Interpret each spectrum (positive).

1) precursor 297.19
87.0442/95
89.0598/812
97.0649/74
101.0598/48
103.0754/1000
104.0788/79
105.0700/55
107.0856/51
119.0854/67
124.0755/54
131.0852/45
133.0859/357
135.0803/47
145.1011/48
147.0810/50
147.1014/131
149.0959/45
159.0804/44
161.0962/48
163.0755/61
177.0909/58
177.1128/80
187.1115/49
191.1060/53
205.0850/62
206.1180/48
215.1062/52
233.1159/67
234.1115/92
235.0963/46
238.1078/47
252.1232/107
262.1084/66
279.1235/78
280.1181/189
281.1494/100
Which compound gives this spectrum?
Low-mass fragments fit 119.0854 C9H11+, 107.0856 C8H11+, 105.0700 C8H9+, 89.0598 C4H9O2+, 87.0442 C4H7O2+. Often a marker: 89.0598 (polyethylene glycol unit); isomers are possible. No confident formula. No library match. RT = 3.7 min

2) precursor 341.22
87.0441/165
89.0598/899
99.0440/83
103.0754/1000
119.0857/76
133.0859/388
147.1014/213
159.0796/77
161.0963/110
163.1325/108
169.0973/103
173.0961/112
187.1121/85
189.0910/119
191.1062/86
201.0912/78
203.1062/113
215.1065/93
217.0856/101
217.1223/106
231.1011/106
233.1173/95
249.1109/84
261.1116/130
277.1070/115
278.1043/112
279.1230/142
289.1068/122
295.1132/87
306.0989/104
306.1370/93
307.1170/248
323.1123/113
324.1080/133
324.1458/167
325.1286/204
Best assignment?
Low-mass fragments fit 163.1325 C8H19O3+, 119.0857 C9H11+, 89.0598 C4H9O2+, 87.0441 C4H7O2+. Often a marker: 89.0598 (polyethylene glycol unit); isomers are possible. No confident formula. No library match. RT = 4.0 min

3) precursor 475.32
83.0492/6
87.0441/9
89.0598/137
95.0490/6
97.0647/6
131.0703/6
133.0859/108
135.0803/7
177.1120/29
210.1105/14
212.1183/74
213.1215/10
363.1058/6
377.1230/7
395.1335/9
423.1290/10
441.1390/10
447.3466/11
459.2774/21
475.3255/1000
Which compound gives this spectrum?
Low-mass fragments fit 89.0598 C4H9O2+, 87.0441 C4H7O2+. Often a marker: 89.0598 (polyethylene glycol unit); isomers are possible. No confident formula. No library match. RT = 4.1 min

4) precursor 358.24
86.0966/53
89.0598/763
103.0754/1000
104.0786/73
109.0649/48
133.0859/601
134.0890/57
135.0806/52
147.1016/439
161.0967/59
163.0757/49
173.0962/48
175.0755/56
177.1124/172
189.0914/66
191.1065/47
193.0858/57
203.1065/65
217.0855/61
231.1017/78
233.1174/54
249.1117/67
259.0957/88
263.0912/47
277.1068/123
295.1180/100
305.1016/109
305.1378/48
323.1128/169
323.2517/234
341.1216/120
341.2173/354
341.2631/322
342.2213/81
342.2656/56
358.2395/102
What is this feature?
Low-mass fragments fit 89.0598 C4H9O2+, 86.0966 C5H12N+. Often a marker: 89.0598 (polyethylene glycol unit); isomers are possible. No confident formula. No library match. RT = 3.7 min

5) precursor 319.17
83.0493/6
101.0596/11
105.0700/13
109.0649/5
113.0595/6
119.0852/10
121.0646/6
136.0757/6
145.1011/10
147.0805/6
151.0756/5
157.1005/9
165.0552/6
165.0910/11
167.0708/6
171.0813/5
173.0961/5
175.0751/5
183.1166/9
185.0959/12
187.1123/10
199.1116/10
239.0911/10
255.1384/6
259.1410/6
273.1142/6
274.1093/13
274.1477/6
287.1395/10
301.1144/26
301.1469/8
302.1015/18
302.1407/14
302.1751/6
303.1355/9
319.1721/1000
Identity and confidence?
Low-mass fragments fit 157.1005 C12H13+, 145.1011 C11H13+, 119.0852 C9H11+, 105.0700 C8H9+. No confident formula. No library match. RT = 3.6 min

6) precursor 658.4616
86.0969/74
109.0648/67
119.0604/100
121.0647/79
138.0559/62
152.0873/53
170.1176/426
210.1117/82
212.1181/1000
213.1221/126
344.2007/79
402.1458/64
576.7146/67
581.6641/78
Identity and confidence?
Low-mass fragments fit 138.0559 C7H8NO2+, 119.0604 C7H7N2+, 86.0969 C5H12N+. No confident formula. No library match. RT = 4.1 min

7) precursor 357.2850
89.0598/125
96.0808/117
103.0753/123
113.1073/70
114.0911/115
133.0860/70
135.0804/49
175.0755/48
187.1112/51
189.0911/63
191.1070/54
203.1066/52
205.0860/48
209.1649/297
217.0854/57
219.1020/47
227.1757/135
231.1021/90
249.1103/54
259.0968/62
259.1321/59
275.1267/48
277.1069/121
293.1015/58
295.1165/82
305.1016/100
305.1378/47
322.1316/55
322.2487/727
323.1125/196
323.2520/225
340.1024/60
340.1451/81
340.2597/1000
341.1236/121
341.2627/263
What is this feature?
Low-mass fragments fit 113.1073 C6H13N2+, 96.0808 C6H10N+, 89.0598 C4H9O2+. No confident formula. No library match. RT = 3.5 min

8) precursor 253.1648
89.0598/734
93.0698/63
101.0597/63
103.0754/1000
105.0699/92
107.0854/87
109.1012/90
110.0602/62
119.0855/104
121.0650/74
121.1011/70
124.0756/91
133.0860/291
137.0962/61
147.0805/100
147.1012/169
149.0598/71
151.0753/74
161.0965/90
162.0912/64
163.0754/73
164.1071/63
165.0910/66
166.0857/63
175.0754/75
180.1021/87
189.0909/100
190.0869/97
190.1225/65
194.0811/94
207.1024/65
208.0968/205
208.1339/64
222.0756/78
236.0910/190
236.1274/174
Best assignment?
Low-mass fragments fit 89.0598 C4H9O2+. Often a marker: 89.0598 (polyethylene glycol unit); isomers are possible. No confident formula. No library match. RT = 3.3 min

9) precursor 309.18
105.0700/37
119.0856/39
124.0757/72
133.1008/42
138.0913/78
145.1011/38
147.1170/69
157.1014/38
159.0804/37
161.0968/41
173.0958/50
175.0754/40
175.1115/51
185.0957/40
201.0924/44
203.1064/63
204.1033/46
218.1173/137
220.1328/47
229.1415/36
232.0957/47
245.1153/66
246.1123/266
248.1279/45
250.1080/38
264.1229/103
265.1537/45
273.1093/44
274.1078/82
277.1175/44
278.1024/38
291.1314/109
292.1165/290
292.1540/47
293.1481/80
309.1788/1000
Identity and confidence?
Low-mass fragments fit 157.1014 C12H13+, 147.1170 C11H15+, 145.1011 C11H13+, 133.1008 C10H13+, 119.0856 C9H11+, 105.0700 C8H9+. No confident formula. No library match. RT = 3.9 min

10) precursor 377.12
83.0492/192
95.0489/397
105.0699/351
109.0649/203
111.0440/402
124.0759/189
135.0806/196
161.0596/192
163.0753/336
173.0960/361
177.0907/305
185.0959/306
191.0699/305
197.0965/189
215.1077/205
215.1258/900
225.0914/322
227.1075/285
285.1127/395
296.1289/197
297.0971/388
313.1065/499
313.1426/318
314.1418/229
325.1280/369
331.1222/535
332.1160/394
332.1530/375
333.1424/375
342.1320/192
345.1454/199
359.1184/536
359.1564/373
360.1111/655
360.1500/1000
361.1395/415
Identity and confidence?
Low-mass fragments fit 105.0699 C8H9+. No confident formula. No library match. RT = 3.3 min

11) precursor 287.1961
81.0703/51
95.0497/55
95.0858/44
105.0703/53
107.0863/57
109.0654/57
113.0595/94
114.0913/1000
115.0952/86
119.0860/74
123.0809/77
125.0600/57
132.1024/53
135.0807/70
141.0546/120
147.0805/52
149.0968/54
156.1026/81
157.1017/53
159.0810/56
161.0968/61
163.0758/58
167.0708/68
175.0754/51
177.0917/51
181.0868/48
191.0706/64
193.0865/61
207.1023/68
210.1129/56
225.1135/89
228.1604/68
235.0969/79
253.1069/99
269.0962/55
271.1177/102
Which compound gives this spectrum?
Low-mass fragments fit 156.1026 C8H14NO2+, 132.1024 C6H14NO2+, 125.0600 C7H9O2+, 123.0809 C8H11O+, 109.0654 C7H9O+, 107.0863 C8H11+, 95.0497 C6H7O+, 81.0703 C6H9+. No confident formula. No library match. RT = 3.9 min

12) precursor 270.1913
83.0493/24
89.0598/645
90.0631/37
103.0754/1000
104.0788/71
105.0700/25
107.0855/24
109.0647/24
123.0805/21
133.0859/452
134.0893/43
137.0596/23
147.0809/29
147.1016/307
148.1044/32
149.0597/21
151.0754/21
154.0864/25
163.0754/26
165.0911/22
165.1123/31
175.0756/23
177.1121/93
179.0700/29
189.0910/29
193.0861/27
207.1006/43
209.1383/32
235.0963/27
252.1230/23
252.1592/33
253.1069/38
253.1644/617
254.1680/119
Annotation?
No confident formula. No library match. RT = 3.3 min

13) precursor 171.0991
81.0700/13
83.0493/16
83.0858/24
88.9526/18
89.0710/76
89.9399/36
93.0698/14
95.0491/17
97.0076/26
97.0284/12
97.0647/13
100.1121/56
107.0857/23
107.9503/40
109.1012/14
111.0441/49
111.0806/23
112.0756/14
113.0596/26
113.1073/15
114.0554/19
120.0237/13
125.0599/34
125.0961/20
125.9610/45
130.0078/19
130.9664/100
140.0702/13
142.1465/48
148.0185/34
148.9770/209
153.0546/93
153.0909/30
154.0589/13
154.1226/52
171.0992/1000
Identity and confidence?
Low-mass fragments fit 114.0554 C5H8NO2+, 113.1073 C6H13N2+. No confident formula. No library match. RT = 3.2 min

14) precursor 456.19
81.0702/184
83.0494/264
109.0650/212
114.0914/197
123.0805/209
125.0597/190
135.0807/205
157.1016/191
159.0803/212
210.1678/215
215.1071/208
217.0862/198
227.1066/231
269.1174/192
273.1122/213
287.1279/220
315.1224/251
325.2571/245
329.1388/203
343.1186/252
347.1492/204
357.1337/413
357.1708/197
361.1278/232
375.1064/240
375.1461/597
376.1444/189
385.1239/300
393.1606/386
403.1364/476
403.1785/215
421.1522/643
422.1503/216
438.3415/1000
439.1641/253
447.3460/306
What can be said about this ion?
Low-mass fragments fit 157.1016 C12H13+, 83.0494 C5H7O+, 81.0702 C6H9+. No confident formula. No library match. RT = 4.4 min

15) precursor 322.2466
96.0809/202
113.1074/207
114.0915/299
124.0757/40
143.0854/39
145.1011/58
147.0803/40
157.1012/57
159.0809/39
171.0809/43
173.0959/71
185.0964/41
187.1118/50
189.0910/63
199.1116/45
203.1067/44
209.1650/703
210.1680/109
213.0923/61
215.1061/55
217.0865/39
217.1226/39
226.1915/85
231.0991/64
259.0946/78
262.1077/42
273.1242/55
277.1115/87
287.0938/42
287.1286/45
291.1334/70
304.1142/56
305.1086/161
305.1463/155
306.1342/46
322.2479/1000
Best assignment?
Low-mass fragments fit 113.1074 C6H13N2+, 96.0809 C6H10N+. No confident formula. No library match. RT = 3.6 min

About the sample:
Source given for the study: environmental samples
Mass spectrometer: Q Exactive
Preparation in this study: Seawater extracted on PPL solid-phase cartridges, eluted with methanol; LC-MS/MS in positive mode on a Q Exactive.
Method: positive mode
Extract: PPL solid-phase extraction
Material: seawater dissolved organic matter
Dataset: Marine DOM Hawaii K-Bay Survey
Tags: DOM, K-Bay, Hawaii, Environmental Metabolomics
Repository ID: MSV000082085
